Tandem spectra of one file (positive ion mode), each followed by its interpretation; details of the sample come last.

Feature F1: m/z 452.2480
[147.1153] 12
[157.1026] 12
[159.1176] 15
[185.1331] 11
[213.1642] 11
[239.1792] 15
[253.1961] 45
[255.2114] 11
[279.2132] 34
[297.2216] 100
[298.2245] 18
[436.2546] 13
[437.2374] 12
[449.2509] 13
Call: Fragments with one fitting formula: 159.1176 C12H15+. Retention time: 4.2 min.

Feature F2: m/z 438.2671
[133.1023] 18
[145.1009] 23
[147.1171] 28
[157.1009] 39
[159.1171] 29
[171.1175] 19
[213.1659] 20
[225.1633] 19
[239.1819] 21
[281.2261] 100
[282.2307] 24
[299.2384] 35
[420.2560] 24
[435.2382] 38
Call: Ion C24H40NO4S+, likely [M+H]+ of C24H39NO4S; structure open. Likely class: Steroids and steroid derivatives. Confidence 0.84. Retention time: 4.1 min.
Fragment ions: 133.1023 C10H13+; 145.1009 C11H13+; 147.1171 C11H15+; 157.1009 C12H13+; 159.1171 C12H15+; 171.1175 C13H15+; 225.1633 C17H21+; 239.1819 C15H27S+ (loss of C9H13NO4); 281.2261 C21H29+ (loss of C3H11NO4S); 299.2384 C21H31O+ (loss of C3H9NO3S); 420.2560 C24H38NO3S+ (loss of H2O)

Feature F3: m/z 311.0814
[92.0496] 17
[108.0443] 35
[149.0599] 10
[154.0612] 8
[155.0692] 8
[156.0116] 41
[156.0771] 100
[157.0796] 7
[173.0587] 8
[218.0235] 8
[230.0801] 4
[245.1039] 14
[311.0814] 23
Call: Likely Sulfadimethoxine, COc1cc(NS(=O)(=O)c2ccc(N)cc2)nc(OC)n1 (C12H14N4O4S, [M+H]+). Likely class: Benzene and substituted derivatives. Confidence 0.79. Retention time: 3.8 min.
Possible structures for C12H14N4O4S [M+H]+ (probability): Sulfadimethoxine, COc1cc(NS(=O)(=O)c2ccc(N)cc2)nc(OC)n1 0.79; sulphamoprine, COc1cc(OC)nc(NS(=O)(=O)c2ccc(N)cc2)n1 0.09; Sulfadoxine, COc1ncnc(NS(=O)(=O)c2ccc(N)cc2)c1OC 0.05; other 0.07
Fragment ions: 92.0496 C6H6N+ (piece *c1ccc(N)cc1); 108.0443 C6H6NO+; 149.0599 C9H9O2+ (loss of C3H6N4O2S); 154.0612 C6H8N3O2+ (piece *Nc1cc(OC)nc(OC)n1); 156.0116 C6H6NO2S+ (piece *S(=O)(=O)c1ccc(N)cc1); 156.0771 C6H10N3O2+ (piece *Nc1cc(OC)nc(OC)n1); 218.0235 C6H8N3O4S+ (piece *S(=O)(=O)Nc1cc(OC)nc(OC)n1); 245.1039 C12H13N4O2+ (loss of H2O2S); 311.0814 C12H15N4O4S+ precursor

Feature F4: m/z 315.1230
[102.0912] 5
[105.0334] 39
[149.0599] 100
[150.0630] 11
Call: Tentatively Diethylene glycol dibenzoate, O=C(OCCOCCOC(=O)c1ccccc1)c1ccccc1 (C18H18O5, [M+H]+). Confidence 0.56. Retention time: 2.3 min.
Possible structures for C18H18O5 [M+H]+ (probability): Diethylene glycol dibenzoate, O=C(OCCOCCOC(=O)c1ccccc1)c1ccccc1 0.56; other 0.44
Fragment ions: 105.0334 C7H5O+; 149.0599 C9H9O2+ (loss of C9H10O3)

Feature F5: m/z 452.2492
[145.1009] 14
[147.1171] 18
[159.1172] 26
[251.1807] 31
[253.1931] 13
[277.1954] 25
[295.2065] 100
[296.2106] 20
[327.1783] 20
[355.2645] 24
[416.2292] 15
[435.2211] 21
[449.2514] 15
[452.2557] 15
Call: Ion C24H38NO5S+, likely [M+H]+ of C24H37NO5S; structure open. Likely class: Steroids and steroid derivatives. Confidence 0.73. Retention time: 4.4 min.
Fragment ions: 145.1009 C11H13+; 147.1171 C11H15+; 159.1172 C12H15+; 251.1807 C19H23+; 277.1954 C21H25+ (loss of C3H13NO5S); 295.2065 C21H27O+ (loss of C3H11NO4S); 327.1783 C21H27OS+ (loss of C3H11NO4); 355.2645 C24H35O2+ (loss of H3NO3S); 435.2211 C24H35O5S+ (loss of NH3)

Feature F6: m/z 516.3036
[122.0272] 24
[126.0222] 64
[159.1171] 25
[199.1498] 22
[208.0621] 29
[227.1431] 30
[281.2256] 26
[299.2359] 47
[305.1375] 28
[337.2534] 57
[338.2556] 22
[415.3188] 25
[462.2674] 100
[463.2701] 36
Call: Fragments with one fitting formula: 159.1171 C12H15+. Retention time: 4.0 min.

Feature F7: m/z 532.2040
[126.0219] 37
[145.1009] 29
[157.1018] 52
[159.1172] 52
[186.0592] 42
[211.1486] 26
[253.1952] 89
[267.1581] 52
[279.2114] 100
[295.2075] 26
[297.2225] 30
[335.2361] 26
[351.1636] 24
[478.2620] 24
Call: Fragments with one fitting formula: 159.1172 C12H15+, 157.1018 C12H13+, 145.1009 C11H13+. Retention time: 3.4 min.

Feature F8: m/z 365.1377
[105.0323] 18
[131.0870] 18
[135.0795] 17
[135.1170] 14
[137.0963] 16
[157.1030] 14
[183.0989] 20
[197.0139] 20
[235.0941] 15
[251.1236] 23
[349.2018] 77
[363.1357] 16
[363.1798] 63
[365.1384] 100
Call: Best ion formula, uncertain: C20H22NaO5+. This scan alone may not settle the call. Retention time: 3.8 min.

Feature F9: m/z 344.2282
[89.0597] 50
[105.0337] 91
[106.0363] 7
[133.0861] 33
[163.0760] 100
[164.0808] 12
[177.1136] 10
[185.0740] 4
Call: Likely heptaethylene glycol, OCCOCCOCCOCCOCCOCCOCCO (C14H30O8, [M+NH4]+). Likely class: Organooxygen compounds. Confidence 0.87. Retention time: 2.6 min.
Possible structures for C14H30O8 [M+NH4]+ (probability): heptaethylene glycol, OCCOCCOCCOCCOCCOCCOCCO 0.87; other 0.13
Fragment ions: 89.0597 C4H9O2+ (piece *CCOCCO); 105.0337 C7H5O+; 133.0861 C6H13O3+ (piece *CCOCCOCCO); 163.0760 C10H11O2+ (loss of C4H23NO6)

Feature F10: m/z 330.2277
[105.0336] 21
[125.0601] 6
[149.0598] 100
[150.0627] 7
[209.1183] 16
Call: Ion C17H32NO5+, likely [M+NH4]+ of C17H28O5; structure open. This scan alone may not settle the call. Confidence 0.76. Retention time: 4.4 min.
Fragment ions: 105.0336 C7H5O+; 125.0601 C7H9O2+; 149.0598 C9H9O2+ (loss of C8H23NO3)

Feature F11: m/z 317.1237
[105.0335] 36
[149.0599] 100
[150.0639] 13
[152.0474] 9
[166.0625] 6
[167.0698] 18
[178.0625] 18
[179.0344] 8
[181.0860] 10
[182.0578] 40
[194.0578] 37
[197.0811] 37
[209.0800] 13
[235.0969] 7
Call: Ion C14H21O8+, likely [M+H]+ of C14H20O8; structure open. This scan alone may not settle the call. Confidence 0.78. Retention time: 2.5 min.
Fragment ions: 105.0335 C7H5O+; 149.0599 C9H9O2+ (loss of C5H12O6); 167.0698 C9H11O3+ (loss of C5H10O5); 178.0625 C10H10O3+•; 181.0860 C10H13O3+ (loss of C4H8O5); 182.0578 C9H10O4+•; 194.0578 C10H10O4+•; 197.0811 C10H13O4+ (loss of C4H8O4); 209.0800 C11H13O4+ (loss of C3H8O4); 235.0969 C13H15O4+ (loss of CH6O4)

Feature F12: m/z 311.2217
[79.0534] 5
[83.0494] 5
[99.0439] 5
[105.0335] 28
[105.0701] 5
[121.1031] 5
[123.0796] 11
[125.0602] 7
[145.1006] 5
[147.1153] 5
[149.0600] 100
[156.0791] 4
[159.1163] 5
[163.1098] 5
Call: Ion formula C18H31O4+; adduct and structure open. This scan alone may not settle the call. Confidence 0.97. Retention time: 4.4 min.
Fragment ions: 79.0534 C6H7+; 83.0494 C5H7O+; 99.0439 C5H7O2+; 105.0335 C7H5O+; 105.0701 C8H9+; 123.0796 C8H11O+ (loss of C10H20O3); 125.0602 C7H9O2+ (loss of C11H22O2); 145.1006 C11H13+ (loss of C7H18O4); 149.0600 C9H9O2+ (loss of C9H22O2); 159.1163 C12H15+ (loss of C6H16O4)

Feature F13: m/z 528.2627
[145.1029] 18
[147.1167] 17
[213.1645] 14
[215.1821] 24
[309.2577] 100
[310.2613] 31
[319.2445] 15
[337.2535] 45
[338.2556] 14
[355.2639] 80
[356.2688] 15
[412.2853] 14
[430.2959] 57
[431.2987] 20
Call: Ion C26H42NO8S+, likely [M+H]+ of C26H41NO8S; structure open. Likely class: Steroids and steroid derivatives. Confidence 0.80. Retention time: 4.4 min.
Possible structures for C26H41NO8S [M+H]+ (probability): CC(CCC(=O)NCC(=O)O)C1CCC2C3CCC4CC(OS(=O)(=O)O)CCC4(C)C3CC(=O)C12C (in silico) 0.12; other 0.88
Fragment ions: 147.1167 C11H15+; 213.1645 C16H21+; 215.1821 C13H27S+; 309.2577 C23H33+; 319.2445 C21H35S+; 337.2535 C24H33O+ (loss of C2H9NO7S); 355.2639 C24H35O2+ (loss of C2H7NO6S); 430.2959 C26H40NO4+ (loss of H2O4S)

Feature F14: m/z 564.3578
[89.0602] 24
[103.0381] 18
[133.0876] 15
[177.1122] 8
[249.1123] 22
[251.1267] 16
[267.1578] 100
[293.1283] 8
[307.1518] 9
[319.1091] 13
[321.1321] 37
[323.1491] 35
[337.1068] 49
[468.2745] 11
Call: Likely dodecaethylene glycol, OCCOCCOCCOCCOCCOCCOCCOCCOCCOCCOCCOCCO or a close isomer (C24H50O13, [M+NH4]+). This scan alone may not settle the call. Confidence 0.71. Retention time: 3.3 min.
Possible structures for C24H50O13 [M+NH4]+ (probability): dodecaethylene glycol, OCCOCCOCCOCCOCCOCCOCCOCCOCCOCCOCCOCCO 0.39; other 0.61
Fragment ions: 89.0602 C4H9O2+; 103.0381 C4H7O3+; 177.1122 C8H17O4+; 249.1123 C14H17O4+; 251.1267 C14H19O4+; 267.1578 C15H23O4+

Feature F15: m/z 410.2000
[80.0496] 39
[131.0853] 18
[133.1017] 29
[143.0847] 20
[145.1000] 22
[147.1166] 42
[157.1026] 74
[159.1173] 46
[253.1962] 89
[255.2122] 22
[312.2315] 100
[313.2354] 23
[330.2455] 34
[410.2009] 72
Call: Fragments with one fitting formula: 159.1173 C12H15+, 147.1166 C11H15+, 133.1017 C10H13+, 131.0853 C10H11+, 80.0496 C5H6N+. Retention time: 3.5 min.

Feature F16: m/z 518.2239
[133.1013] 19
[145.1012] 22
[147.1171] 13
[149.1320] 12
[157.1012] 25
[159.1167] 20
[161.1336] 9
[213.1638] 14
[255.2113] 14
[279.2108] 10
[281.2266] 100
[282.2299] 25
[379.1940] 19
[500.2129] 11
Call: Best ion formula, uncertain: C24H40NO7S2+. Confidence 0.50. Retention time: 3.7 min.
Fragment ions: 133.1013 C10H13+; 145.1012 C11H13+; 147.1171 C11H15+; 149.1320 C11H17+; 157.1012 C12H13+; 159.1167 C12H15+; 161.1336 C12H17+; 213.1638 C16H21+; 255.2113 C19H27+; 279.2108 C21H27+; 281.2266 C21H29+; 379.1940 C21H31O4S+ (loss of C3H9NO3S); 500.2129 C24H38NO6S2+ (loss of H2O)

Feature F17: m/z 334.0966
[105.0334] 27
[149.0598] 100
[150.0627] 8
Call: Unassigned. Retention time: 2.1 min.

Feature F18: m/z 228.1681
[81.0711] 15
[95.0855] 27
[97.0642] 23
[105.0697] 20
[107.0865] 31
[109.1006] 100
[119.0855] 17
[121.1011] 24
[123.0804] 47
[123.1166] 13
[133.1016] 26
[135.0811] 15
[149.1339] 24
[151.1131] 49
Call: Ion C13H23O3+, likely [M+H]+ of C13H22O3; structure open. What was isolated is the M+1 isotope of that ion. Confidence 0.74. Retention time: 3.4 min.

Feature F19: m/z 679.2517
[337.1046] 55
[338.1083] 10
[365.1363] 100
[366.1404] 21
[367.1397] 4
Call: Candidate ion formulas, none certain: C38H40NaO10+ (97% of fragment height). Retention time: 2.4 min.

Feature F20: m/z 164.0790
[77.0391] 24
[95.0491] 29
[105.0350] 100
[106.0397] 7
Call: Ion formula C10H11O2+; adduct and structure open. What was isolated is the M+1 isotope of that ion. Retention time: 4.4 min.

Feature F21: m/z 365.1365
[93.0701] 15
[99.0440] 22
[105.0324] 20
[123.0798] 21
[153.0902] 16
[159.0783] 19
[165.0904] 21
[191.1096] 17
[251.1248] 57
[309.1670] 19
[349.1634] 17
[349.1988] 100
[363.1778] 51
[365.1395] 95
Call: Best ion formula, uncertain: C20H22NaO5+. Another ion of the same compound would help confirm this. Retention time: 3.8 min.

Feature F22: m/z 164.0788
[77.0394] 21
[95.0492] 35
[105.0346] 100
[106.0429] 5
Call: Ion formula C10H11O2+; adduct and structure open. What was isolated is the M+1 isotope of that ion. Confidence 0.97. Retention time: 4.5 min.

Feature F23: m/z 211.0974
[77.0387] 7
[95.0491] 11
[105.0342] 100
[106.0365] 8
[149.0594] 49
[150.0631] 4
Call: Likely 2-(2-Hydroxyethoxy)ethyl benzoate, O=C(OCCOCCO)c1ccccc1 (C11H14O4, [M+H]+). Likely class: Benzene and substituted derivatives. Confidence 0.75. Retention time: 4.2 min.
Possible structures for C11H14O4 [M+H]+ (probability): 2-(2-Hydroxyethoxy)ethyl benzoate, O=C(OCCOCCO)c1ccccc1 0.75; other 0.25
Fragment ions: 77.0387 C6H5+ phenyl; 95.0491 C6H7O+ (loss of C5H8O3); 105.0342 C7H5O+ benzoyl; 149.0594 C9H9O2+ (piece *CCOC(=O)c1ccccc1)

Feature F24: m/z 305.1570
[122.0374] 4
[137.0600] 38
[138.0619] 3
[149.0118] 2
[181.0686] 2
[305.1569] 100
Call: Likely Hexaethylene glycol, OCCOCCOCCOCCOCCOCCO (C12H26O7, [M+Na]+). Another ion of the same compound would help confirm this. Confidence 0.80. Retention time: 2.1 min.
Fragment ions: 137.0600 C8H9O2+ (loss of C4H17NaO5); 305.1569 C12H26NaO7+ precursor

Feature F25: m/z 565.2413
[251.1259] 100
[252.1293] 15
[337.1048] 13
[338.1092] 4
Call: Best ion formula, uncertain: C30H38NaO9+. Confidence 0.57. Retention time: 2.3 min.
Fragment ions: 251.1259 C12H20NaO4+; 337.1048 C18H18NaO5+

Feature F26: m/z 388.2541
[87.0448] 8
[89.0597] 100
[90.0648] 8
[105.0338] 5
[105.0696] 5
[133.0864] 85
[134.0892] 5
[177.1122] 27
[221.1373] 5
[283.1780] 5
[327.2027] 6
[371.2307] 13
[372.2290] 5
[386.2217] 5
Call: Likely Octaethylene glycol, OCCOCCOCCOCCOCCOCCOCCOCCO (C16H34O9, [M+NH4]+). Likely class: Organooxygen compounds. Confidence 0.89. Retention time: 2.8 min.
Possible structures for C16H34O9 [M+NH4]+ (probability): Octaethylene glycol, OCCOCCOCCOCCOCCOCCOCCOCCO 0.89; other 0.11
Fragment ions: 87.0448 C4H7O2+; 89.0597 C4H9O2+ (piece *CCOCCO); 105.0338 C7H5O+; 105.0696 C8H9+; 133.0864 C6H13O3+ (piece *CCOCCOCCO); 177.1122 C8H17O4+ (piece *CCOCCOCCOCCO); 327.2027 C14H31O8+ (piece *OCCOCCOCCOCCOCCOCCOCCO)

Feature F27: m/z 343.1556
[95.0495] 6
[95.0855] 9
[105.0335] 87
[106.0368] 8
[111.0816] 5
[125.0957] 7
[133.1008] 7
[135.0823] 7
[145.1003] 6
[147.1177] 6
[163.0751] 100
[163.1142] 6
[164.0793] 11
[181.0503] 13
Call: Tentatively Di(propylene glycol) dibenzoate, CC(COCC(C)OC(=O)c1ccccc1)OC(=O)c1ccccc1 or a related isomer (C20H22O5, [M+H]+). Confidence 0.61. Retention time: 4.1 min.
Possible structures for C20H22O5 [M+H]+ (probability): Di(propylene glycol) dibenzoate, CC(COCC(C)OC(=O)c1ccccc1)OC(=O)c1ccccc1 0.47; 3-(3-benzoyloxypropoxy)propyl benzoate, O=C(OCCCOCCCOC(=O)c1ccccc1)c1ccccc1 0.09; 2-(2-benzoyloxypropoxy)propyl benzoate, CC(COC(=O)c1ccccc1)OCC(C)OC(=O)c1ccccc1 0.03; other 0.41
Fragment ions: 95.0495 C6H7O+; 95.0855 C7H11+; 105.0335 C7H5O+; 111.0816 C7H11O+; 125.0957 C8H13O+; 133.1008 C10H13+; 147.1177 C11H15+ (loss of C9H8O5); 163.0751 C10H11O2+ (loss of C10H12O3); 181.0503 C9H9O4+ (loss of C11H14O)

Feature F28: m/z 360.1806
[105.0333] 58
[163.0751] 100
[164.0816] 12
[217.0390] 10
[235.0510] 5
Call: Tentatively Di(propylene glycol) dibenzoate, CC(COCC(C)OC(=O)c1ccccc1)OC(=O)c1ccccc1 (C20H22O5, [M+NH4]+). Likely class: Benzene and substituted derivatives. Confidence 0.63. Retention time: 2.2 min.
Possible structures for C20H22O5 [M+NH4]+ (probability): Di(propylene glycol) dibenzoate, CC(COCC(C)OC(=O)c1ccccc1)OC(=O)c1ccccc1 0.63; 2-(2-benzoyloxypropoxy)propyl benzoate, CC(COC(=O)c1ccccc1)OCC(C)OC(=O)c1ccccc1 0.14; 2-(1-benzoyloxypropan-2-yloxy)propyl benzoate, CC(COC(=O)c1ccccc1)OC(C)COC(=O)c1ccccc1 0.06; 3-(3-benzoyloxypropoxy)propyl benzoate, O=C(OCCCOCCCOC(=O)c1ccccc1)c1ccccc1 0.04; other 0.13
Fragment ions: 105.0333 C7H5O+; 163.0751 C10H11O2+ (loss of C10H15NO3)

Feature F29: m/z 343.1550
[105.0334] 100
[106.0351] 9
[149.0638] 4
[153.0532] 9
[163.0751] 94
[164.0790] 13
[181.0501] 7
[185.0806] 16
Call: Tentatively Di(propylene glycol) dibenzoate, CC(COCC(C)OC(=O)c1ccccc1)OC(=O)c1ccccc1 (C20H22O5, [M+H]+). Likely class: Benzene and substituted derivatives. Confidence 0.60. Retention time: 2.3 min.
Possible structures for C20H22O5 [M+H]+ (probability): Di(propylene glycol) dibenzoate, CC(COCC(C)OC(=O)c1ccccc1)OC(=O)c1ccccc1 0.60; 2-(2-benzoyloxypropoxy)propyl benzoate, CC(COC(=O)c1ccccc1)OCC(C)OC(=O)c1ccccc1 0.11; 3-(3-benzoyloxypropoxy)propyl benzoate, O=C(OCCCOCCCOC(=O)c1ccccc1)c1ccccc1 0.10; 2-(1-benzoyloxypropan-2-yloxy)propyl benzoate, CC(COC(=O)c1ccccc1)OC(C)COC(=O)c1ccccc1 0.09; other 0.10
Fragment ions: 105.0334 C7H5O+; 163.0751 C10H11O2+ (loss of C10H12O3); 181.0501 C9H9O4+ (loss of C11H14O); 185.0806 C9H13O4+ (loss of C11H10O)

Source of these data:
Source: Homo sapiens
Acquired on: maXis
Preparation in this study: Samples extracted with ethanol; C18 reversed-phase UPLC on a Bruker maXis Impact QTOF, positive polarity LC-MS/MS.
Material: feces
Method: C18 RP-UPLC maXis Impact positive mode
Clinical group: healthy late preterm infant
MassIVE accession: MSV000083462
